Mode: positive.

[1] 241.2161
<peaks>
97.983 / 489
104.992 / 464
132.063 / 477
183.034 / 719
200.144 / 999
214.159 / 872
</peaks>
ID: Best ion formula, uncertain: C15H29O2+. Much of the strong signal is not assigned to this ion. Retention time: 347 s.

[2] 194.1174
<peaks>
58.066 / 221 (C3H8N+)
70.942 / 45
71.952 / 267
107.049 / 35 (C7H7O+)
111.968 / 214
112.967 / 66
112.978 / 64
129.979 / 116
130.977 / 39
130.989 / 117
135.044 / 728 (C8H7O2+)
148.977 / 55
194.117 / 999 (C11H16NO2+ precursor)
</peaks>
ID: C11H16NO2+; most likely C11H16NO2 as [M]+. No structure assigned. Estimated probability 0.81. Retention time: 370 s.
Ranked candidates for C11H16NO2 [M]+: 0.48 (4-carboxyphenyl)methyl-trimethylazanium, C[N+](C)(C)Cc1ccc(C(=O)O)cc1; 0.03 (3-carboxyphenyl)methyl-trimethylazanium, C[N+](C)(C)Cc1cccc(C(=O)O)c1; 0.49 not listed

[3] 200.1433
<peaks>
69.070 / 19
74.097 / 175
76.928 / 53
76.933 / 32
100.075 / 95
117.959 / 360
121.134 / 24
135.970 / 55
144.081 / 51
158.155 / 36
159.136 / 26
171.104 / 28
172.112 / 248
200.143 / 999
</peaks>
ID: Composition C14H18N+; not identified further. This scan alone may not settle the call. Retention time: 337 s.

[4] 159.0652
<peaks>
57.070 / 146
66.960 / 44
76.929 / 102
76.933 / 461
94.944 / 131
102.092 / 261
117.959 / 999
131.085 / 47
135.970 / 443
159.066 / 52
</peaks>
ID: Likely inorganic or metal-containing ion. Estimated probability 0.80. Retention time: 351 s.

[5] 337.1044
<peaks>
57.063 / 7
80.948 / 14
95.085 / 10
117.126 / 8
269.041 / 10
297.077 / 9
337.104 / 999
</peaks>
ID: Best ion formula, uncertain: C18H18NaO5+. Retention time: 348 s.

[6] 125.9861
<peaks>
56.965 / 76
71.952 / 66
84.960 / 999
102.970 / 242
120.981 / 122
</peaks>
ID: Likely calcium adduct ion: CaC3H4NO2+. Estimated probability 0.65. Retention time: 362 s.

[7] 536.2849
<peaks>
67.055 / 404 (C5H7+)
69.070 / 88 (C5H9+)
81.070 / 853 (C6H9+)
85.028 / 247 (C4H5O2+)
93.070 / 130 (C7H9+)
95.086 / 924 (C7H11+)
107.086 / 83 (C8H11+)
109.101 / 522 (C8H13+)
113.023 / 81 (C5H5O3+)
121.101 / 267 (C9H13+)
123.117 / 154 (C9H15+)
133.065 / 80 (C9H9O+)
135.117 / 80 (C10H15+)
147.080 / 295 (C10H11O+)
151.039 / 999 (C8H7O3+)
161.096 / 81 (C11H13O+)
179.071 / 111 (C10H11O3+)
191.070 / 323 (C11H11O3+)
297.218 / 94
307.204 / 85
325.216 / 514 (C22H29O2+)
343.226 / 274 (C22H31O3+)
</peaks>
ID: C28H42NO9+; most likely C28H38O9 as [M+NH4]+. No structure assigned. Estimated probability 0.83. Retention time: 368 s.

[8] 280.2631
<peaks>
55.055 / 253 (C4H7+)
57.070 / 285 (C4H9+)
67.055 / 477 (C5H7+)
69.070 / 639 (C5H9+)
81.070 / 970 (C6H9+)
83.086 / 544 (C6H11+)
93.070 / 268 (C7H9+)
95.085 / 999 (C7H11+)
97.101 / 393 (C7H13+)
107.085 / 218 (C8H11+)
109.101 / 669 (C8H13+)
119.086 / 256 (C9H11+)
121.101 / 368 (C9H13+)
123.117 / 378 (C9H15+)
133.101 / 320 (C10H13+)
135.117 / 282 (C10H15+)
147.117 / 291 (C11H15+)
149.133 / 255 (C11H17+)
161.132 / 235
245.226 / 777 (C18H29+)
263.237 / 860 (C18H31O+)
280.263 / 728 (C18H34NO+ precursor)
</peaks>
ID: Composition C18H34NO+; not identified further. Likely class: Fatty Acyls. Estimated probability 1.00. Retention time: 356 s.

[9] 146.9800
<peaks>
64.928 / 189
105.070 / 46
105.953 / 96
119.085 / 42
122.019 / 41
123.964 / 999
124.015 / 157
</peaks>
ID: Likely inorganic or metal-containing ion. This scan alone may not settle the call. Estimated probability 0.78. Retention time: 342 s.

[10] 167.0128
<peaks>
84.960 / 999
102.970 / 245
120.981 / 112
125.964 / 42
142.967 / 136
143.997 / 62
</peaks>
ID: Likely inorganic or metal-containing ion. Estimated probability 0.80. Retention time: 357 s.

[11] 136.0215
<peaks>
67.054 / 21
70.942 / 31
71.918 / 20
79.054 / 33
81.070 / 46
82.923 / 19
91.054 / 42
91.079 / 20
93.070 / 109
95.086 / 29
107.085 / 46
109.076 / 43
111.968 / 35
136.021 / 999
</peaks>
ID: Likely inorganic or metal-containing ion. This scan alone may not settle the call. Estimated probability 0.78. Retention time: 352 s.

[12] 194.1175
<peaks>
58.066 / 195 (C3H8N+)
70.942 / 33
71.952 / 245
107.049 / 41 (C7H7O+)
111.968 / 217
112.967 / 37
112.978 / 55
129.979 / 103
130.977 / 26
130.989 / 123
135.044 / 626 (C8H7O2+)
136.047 / 35
148.977 / 35
194.117 / 999 (C11H16NO2+ precursor)
</peaks>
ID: C11H16NO2+; most likely C11H16NO2 as [M]+. No structure assigned. Estimated probability 0.81. Retention time: 339 s.
Ranked candidates for C11H16NO2 [M]+: 0.48 (4-carboxyphenyl)methyl-trimethylazanium, C[N+](C)(C)Cc1ccc(C(=O)O)cc1; 0.03 (3-carboxyphenyl)methyl-trimethylazanium, C[N+](C)(C)Cc1cccc(C(=O)O)c1; 0.49 not listed

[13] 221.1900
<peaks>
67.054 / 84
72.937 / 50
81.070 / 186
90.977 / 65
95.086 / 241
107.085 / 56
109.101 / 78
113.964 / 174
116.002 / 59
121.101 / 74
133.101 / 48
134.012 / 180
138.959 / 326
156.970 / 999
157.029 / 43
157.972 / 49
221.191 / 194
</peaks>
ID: Best ion formula, uncertain: C15H25O+. Much of the strong signal is not assigned to this ion. Retention time: 354 s.

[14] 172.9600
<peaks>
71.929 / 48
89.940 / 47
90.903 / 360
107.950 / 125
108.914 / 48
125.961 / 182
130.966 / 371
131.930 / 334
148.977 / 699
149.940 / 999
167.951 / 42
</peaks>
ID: Likely inorganic or metal-containing ion. Estimated probability 0.80. Retention time: 370 s.

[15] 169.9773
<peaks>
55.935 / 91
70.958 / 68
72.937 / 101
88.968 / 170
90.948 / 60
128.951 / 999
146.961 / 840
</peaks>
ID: Likely inorganic or metal-containing ion. Estimated probability 0.80. Retention time: 357 s.

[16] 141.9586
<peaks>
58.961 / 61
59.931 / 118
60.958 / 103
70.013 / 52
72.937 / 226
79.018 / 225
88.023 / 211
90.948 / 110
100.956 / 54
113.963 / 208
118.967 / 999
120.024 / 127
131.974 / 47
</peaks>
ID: Likely inorganic or metal-containing ion. Estimated probability 0.80. Retention time: 344 s.

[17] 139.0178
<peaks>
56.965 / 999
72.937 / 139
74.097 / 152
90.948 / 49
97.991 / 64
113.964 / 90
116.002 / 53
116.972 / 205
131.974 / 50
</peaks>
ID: Likely inorganic or metal-containing ion. Estimated probability 0.80. Retention time: 345 s.

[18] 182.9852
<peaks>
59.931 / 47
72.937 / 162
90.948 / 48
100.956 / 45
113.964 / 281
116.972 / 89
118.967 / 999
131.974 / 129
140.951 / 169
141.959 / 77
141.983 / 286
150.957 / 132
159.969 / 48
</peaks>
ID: Likely inorganic or metal-containing ion. Estimated probability 0.80. Retention time: 343 s.

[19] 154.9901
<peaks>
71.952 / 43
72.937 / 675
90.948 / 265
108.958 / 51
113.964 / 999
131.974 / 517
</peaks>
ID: Likely inorganic or metal-containing ion. Estimated probability 0.80. Retention time: 350 s.

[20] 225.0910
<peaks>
52.048 / 42
54.073 / 44
101.950 / 65
105.033 / 303 (C7H5O+)
121.065 / 60 (C8H9O+)
151.971 / 56
157.075 / 67
162.007 / 62
165.069 / 485 (C13H9+)
197.096 / 999 (C14H13O+)
225.091 / 86 (C15H13O2+ precursor)
</peaks>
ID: Tentatively methyl 2-hydroxy-2,2-diphenylacetate, COC(=O)C(O)(c1ccccc1)c1ccccc1 (C15H14O3, [M+H-H2O]+). Estimated probability 0.67. Retention time: 338 s.
Ranked candidates for C15H14O3 [M+H-H2O]+: 0.67 methyl 2-hydroxy-2,2-diphenylacetate, COC(=O)C(O)(c1ccccc1)c1ccccc1; 0.33 not listed

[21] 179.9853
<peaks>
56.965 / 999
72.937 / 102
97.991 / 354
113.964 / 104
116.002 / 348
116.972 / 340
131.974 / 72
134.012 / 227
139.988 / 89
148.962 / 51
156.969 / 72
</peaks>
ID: Likely inorganic or metal-containing ion. Estimated probability 0.80. Retention time: 336 s.

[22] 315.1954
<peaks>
111.964 / 47
157.065 / 41 (C11H9O+)
187.111 / 999 (C13H15O+)
227.140 / 62
249.028 / 51
315.194 / 474 (C20H27O3+ precursor)
</peaks>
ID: Likely CC(C)c1ccc2c(c1)C(=O)CC1C(C)(C(=O)O)CCCC21C or a close isomer (C20H26O3, [M+H]+). Likely class: Prenol lipids. Estimated probability 0.74. Retention time: 364 s.
Ranked candidates for C20H26O3 [M+H]+: 0.40 CC(C)c1ccc2c(c1)C(=O)CC1C(C)(C(=O)O)CCCC21C; 0.60 not listed

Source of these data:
Sample origin: Homo sapiens
MS platform: Q Exactive
Study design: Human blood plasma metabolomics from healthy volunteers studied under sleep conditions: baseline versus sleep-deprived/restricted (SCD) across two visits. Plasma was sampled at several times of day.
Sample metadata: time: Visit1; extract: methanol-water (4:1); method: C18 positive mode Q Exactive; material: blood plasma; clinical group: sleep deprivation; sampling clock time: 17:20
Title: ONR Primary - Human-Plasma
Keywords: GNPS, metabolomics, sleep, humans
